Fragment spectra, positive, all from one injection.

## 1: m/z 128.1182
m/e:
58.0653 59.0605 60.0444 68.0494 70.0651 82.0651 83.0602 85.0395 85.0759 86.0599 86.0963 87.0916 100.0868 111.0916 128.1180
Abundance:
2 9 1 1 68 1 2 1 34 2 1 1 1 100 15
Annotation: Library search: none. No formula scored well. Precursor loses NH3 to 111.0916. Small ions: 111.0916 C6H11N2+, 85.0759 C4H9N2+, 70.0651 C4H8N+, 59.0605 C2H7N2+. Eluted at 1.0 min.

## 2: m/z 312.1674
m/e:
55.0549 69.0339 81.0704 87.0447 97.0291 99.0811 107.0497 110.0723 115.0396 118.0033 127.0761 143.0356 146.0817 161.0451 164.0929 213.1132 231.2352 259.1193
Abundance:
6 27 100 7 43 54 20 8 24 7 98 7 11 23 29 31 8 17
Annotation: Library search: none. Formula candidates: C12H26NO8+, score 0.90. If right, neutral C12H22O8, [M+NH4]+. Under C12H26NO8+: peaks explained: 259.1193 C12H19O6+, 213.1132 C11H17O4+, 164.0929 C6H14NO4+, 161.0451 C6H9O5+, 143.0356 C6H7O4+, 127.0761 C7H11O2+, 115.0396 C5H7O3+, 107.0497 C7H7O+, 99.0811 C6H11O+, 97.0291 C5H5O2+, 87.0447 C4H7O2+, 81.0704 C6H9+, 69.0339 C4H5O+, 55.0549 C4H7+. Eluted at 3.4 min.

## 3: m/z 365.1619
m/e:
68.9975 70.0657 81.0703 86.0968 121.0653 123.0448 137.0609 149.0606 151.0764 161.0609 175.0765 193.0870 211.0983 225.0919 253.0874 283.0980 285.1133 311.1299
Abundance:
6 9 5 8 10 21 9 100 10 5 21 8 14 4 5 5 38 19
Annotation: Likely formula C19H24O7 ([M+H]+, ion C19H25O7+). Eluted at 3.8 min.
Peak assignments: 68.9975 C3HO2+; 81.0703 C6H9+; 121.0653 C8H9O+; 123.0448 C7H7O2+; 137.0609 C8H9O2+; 149.0606 C9H9O2+; 151.0764 C9H11O2+; 161.0609 C10H9O2+; 175.0765 C11H11O2+ (C8H14O5 lost); 193.0870 C11H13O3+ (C8H12O4 lost); 211.0983 C11H15O4+ (C8H10O3 lost); 253.0874 C16H13O3+ (C3H12O4 lost); 283.0980 C17H15O4+ (C2H10O3 lost); 285.1133 C17H17O4+ (C2H8O3 lost); 311.1299 C19H19O4+ (3 H2O lost)

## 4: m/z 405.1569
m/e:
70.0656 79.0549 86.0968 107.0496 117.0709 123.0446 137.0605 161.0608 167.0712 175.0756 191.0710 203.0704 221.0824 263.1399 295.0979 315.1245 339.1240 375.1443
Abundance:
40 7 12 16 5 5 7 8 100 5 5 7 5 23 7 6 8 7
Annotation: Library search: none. No formula scored well. Small ions: 123.0446 C7H7O2+, 117.0709 C9H9+, 107.0496 C7H7O+, 86.0968 C5H12N+, 79.0549 C6H7+, 70.0656 C4H8N+. Eluted at 3.9 min.

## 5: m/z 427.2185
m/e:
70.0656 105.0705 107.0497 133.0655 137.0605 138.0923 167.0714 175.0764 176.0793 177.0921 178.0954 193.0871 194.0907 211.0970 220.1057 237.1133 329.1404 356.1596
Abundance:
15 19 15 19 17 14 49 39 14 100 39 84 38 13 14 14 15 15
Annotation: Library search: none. No formula scored well. Small ions: 167.0714 C9H11O3+, 138.0923 C8H12NO+, 107.0497 C7H7O+, 105.0705 C8H9+, 70.0656 C4H8N+. Eluted at 4.2 min.

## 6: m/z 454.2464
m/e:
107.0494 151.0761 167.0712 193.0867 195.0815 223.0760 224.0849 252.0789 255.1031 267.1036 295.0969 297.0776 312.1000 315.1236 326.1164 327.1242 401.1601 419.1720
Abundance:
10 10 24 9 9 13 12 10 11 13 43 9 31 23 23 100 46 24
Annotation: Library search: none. No formula scored well. Small ions: 107.0494 C7H7O+. Eluted at 4.3 min.

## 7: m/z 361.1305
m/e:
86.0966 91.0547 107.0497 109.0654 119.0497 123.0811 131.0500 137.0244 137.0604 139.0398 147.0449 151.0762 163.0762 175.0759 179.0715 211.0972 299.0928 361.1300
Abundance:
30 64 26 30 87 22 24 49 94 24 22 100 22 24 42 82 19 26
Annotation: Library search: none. No formula scored well. Small ions: 139.0398 C7H7O3+, 123.0811 C8H11O+, 109.0654 C7H9O+, 107.0497 C7H7O+, 91.0547 C7H7+, 86.0966 C5H12N+. Eluted at 4.3 min.

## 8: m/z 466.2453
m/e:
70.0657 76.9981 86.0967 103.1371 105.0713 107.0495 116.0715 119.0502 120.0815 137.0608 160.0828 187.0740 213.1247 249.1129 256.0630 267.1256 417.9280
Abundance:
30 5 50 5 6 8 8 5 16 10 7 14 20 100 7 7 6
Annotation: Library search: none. No formula scored well. Small ions: 137.0608 C8H9O2+, 120.0815 C8H10N+, 116.0715 C5H10NO2+, 107.0495 C7H7O+, 86.0967 C5H12N+, 70.0657 C4H8N+. Eluted at 4.3 min.

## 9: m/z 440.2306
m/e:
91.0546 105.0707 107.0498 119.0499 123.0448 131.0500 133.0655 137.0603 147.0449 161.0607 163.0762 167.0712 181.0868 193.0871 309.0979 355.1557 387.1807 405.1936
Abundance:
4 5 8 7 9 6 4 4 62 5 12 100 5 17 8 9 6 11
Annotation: [M+NH4]+ of C22H30O8; best candidate, uncertain: 5,5'-Dimethoxysecoisolariciresinol, COc1cc(CC(CO)C(CO)Cc2cc(OC)c(O)c(OC)c2)cc(OC)c1O. Class: Dibenzylbutane lignans. Eluted at 4.5 min.
Peak assignments: 105.0707 C8H9+; 107.0498 C7H7O+; 119.0499 C8H7O+; 123.0448 C7H7O2+; 131.0500 C9H7O+; 147.0449 C9H7O2+; 161.0607 C10H9O2+; 163.0762 C10H11O2+; 167.0712 C9H11O3+; 181.0868 C10H13O3+; 193.0871 C11H13O3+; 309.0979 C15H17O7+ (C7H17NO lost); 355.1557 C21H23O5+ (CH11NO3 lost); 387.1807 C22H27O6+ (2 H2O + NH3 lost); 405.1936 C22H29O7+ (H2O + NH3 lost)
Chance of each structure for C22H30O8 [M+NH4]+: 5,5'-Dimethoxysecoisolariciresinol, COc1cc(CC(CO)C(CO)Cc2cc(OC)c(O)c(OC)c2)cc(OC)c1O: 51%; none of these: 49%

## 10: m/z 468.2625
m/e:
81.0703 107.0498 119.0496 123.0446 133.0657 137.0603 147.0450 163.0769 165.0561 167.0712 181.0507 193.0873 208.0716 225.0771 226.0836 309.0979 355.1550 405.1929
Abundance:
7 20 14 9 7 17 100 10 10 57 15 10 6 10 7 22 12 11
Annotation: Tentative composition C24H38NO8+. Eluted at 4.5 min.
Peak assignments: 81.0703 C6H9+; 107.0498 C7H7O+; 119.0496 C8H7O+; 123.0446 C7H7O2+; 133.0657 C9H9O+; 137.0603 C8H9O2+; 147.0450 C9H7O2+; 163.0769 C10H11O2+; 165.0561 C9H9O3+; 167.0712 C9H11O3+; 181.0507 C9H9O4+; 193.0873 C11H13O3+; 225.0771 C11H13O5+; 309.0979 C15H17O7+ (C9H21NO lost); 355.1550 C21H23O5+ (C3H15NO3 lost); 405.1929 C22H29O7+ (C2H9NO lost)

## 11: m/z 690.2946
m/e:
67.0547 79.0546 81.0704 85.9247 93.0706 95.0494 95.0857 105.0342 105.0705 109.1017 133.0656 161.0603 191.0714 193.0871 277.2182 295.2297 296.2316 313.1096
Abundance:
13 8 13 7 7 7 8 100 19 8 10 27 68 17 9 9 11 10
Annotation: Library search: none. Formula candidates: C38H44NO11+, score 0.39. Small ions: 109.1017 C8H13+, 105.0705 C8H9+, 95.0857 C7H11+, 95.0494 C6H7O+, 93.0706 C7H9+, 81.0704 C6H9+, 79.0546 C6H7+, 67.0547 C5H7+. Eluted at 7.4 min.

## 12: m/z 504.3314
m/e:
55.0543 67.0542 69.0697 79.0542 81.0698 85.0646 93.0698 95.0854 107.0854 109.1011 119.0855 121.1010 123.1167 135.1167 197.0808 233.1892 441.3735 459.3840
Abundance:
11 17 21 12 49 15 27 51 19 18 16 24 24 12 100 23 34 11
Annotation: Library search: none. Formula candidates: C24H46N3O8+, score 0.09. Small ions: 119.0855 C9H11+, 109.1011 C8H13+, 107.0854 C8H11+, 95.0854 C7H11+, 93.0698 C7H9+, 81.0698 C6H9+, 79.0542 C6H7+, 69.0697 C5H9+, 67.0542 C5H7+, 55.0543 C4H7+. Eluted at 8.5 min.

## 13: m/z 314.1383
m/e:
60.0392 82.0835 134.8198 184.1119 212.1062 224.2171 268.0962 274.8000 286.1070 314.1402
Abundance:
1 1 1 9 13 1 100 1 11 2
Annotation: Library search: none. Formula candidates: C11H25NO7P+, score 0.50; C16H21NNaO4+, score 0.08. Precursor loses C2H4 to 286.1070, C2H6O to 268.0962. Eluted at 8.9 min.

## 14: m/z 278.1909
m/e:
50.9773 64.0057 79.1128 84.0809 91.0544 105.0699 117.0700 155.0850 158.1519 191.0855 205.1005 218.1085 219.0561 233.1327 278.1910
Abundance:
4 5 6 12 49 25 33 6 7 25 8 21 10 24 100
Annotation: Tentative composition C20H24N+. This scan alone may not settle the call. Eluted at 9.2 min.
Peak assignments: 84.0809 C5H10N+ (C15H14 lost); 91.0544 C7H7+ (C13H17N lost); 105.0699 C8H9+ (C12H15N lost); 117.0700 C9H9+ (C11H15N lost); 278.1910 C20H24N+ precursor

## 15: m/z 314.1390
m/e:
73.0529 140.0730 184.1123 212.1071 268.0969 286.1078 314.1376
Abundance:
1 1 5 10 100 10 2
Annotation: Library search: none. No formula scored well. Precursor loses C2H4 to 286.1078, C2H6O to 268.0969. Eluted at 9.4 min.

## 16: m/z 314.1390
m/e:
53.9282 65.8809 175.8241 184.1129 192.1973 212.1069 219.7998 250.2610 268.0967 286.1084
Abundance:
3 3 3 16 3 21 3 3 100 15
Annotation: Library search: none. No formula scored well. Precursor loses C2H4 to 286.1084, C2H6O to 268.0967. Eluted at 9.8 min.

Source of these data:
Organism: Mus musculus
MS platform: Q Exactive
Study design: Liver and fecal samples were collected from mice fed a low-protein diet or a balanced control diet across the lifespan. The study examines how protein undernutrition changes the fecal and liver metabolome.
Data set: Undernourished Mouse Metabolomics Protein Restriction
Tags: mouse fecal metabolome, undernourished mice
